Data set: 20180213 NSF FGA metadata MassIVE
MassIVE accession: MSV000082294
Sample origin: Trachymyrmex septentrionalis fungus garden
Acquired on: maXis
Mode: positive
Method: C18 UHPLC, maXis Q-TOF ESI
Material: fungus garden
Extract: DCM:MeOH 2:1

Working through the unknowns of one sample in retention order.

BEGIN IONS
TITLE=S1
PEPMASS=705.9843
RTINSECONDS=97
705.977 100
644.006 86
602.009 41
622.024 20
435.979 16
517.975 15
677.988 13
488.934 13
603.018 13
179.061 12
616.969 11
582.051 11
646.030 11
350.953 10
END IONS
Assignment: Precursor loses CO to 677.988. No confident formula. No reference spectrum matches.

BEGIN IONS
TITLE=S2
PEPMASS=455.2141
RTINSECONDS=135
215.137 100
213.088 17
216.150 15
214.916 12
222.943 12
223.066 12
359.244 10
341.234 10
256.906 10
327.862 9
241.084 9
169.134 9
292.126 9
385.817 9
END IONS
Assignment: C20H31N4O8+; most likely C20H30N4O8 as [M+H]+. No structure assigned. Class: Polypeptides. A better scan would help confirm this. (p = 0.91).
Candidates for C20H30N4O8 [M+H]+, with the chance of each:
  CC(C)C(NC(=O)C1CCCN1C(=O)C(CCC(=O)O)NC(=O)C1CCC(=O)N1)C(=O)O (in silico): 0.20
  none of these: 0.80
Peak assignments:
  169.134: C9H17N2O+
  213.088: C9H13N2O4+
  215.137: C10H19N2O3+
  216.150: C13H18N3+
  223.066: C5H11N4O6+

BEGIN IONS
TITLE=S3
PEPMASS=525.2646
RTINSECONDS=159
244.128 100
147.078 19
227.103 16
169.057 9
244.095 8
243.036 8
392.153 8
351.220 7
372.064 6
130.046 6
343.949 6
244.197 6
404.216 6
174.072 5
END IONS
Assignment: C23H37N6O8+; most likely C23H36N6O8 as [M+H]+. No structure assigned. Class: Polypeptides. A better scan would help confirm this. (p = 0.83).
Peak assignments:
  243.036: C7H7N4O6+
  244.128: C10H18N3O4+
  351.220: C21H27N4O+
  392.153: C17H22N5O6+

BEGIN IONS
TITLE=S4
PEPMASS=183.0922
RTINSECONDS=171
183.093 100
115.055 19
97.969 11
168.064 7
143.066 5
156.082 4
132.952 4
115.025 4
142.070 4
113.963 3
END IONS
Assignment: Ion formula C12H11N2+; adduct and structure open. A better scan would help confirm this.

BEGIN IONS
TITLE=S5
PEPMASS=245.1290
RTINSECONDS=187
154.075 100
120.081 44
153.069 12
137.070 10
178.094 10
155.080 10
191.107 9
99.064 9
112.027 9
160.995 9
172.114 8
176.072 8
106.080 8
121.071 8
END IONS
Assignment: C14H17N2O2+; most likely C14H16N2O2 as [M+H]+. No structure assigned.

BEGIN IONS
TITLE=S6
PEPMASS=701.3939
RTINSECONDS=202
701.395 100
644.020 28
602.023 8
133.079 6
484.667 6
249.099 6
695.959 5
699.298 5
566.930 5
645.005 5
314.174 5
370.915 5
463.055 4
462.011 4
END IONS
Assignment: Tentative composition C30H62NaO16+. Another ion of the same compound would help confirm this.

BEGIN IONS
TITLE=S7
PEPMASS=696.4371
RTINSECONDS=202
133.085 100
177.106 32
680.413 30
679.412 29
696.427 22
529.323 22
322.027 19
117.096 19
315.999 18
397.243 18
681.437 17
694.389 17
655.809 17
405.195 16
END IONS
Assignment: Tentative composition C30H66NO16+. A better scan would help confirm this.

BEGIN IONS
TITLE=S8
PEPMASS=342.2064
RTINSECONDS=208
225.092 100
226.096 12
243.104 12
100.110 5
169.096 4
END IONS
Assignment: Tentative composition C21H28NO3+. (p = 0.83).
Peak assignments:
  225.092: C15H13O2+
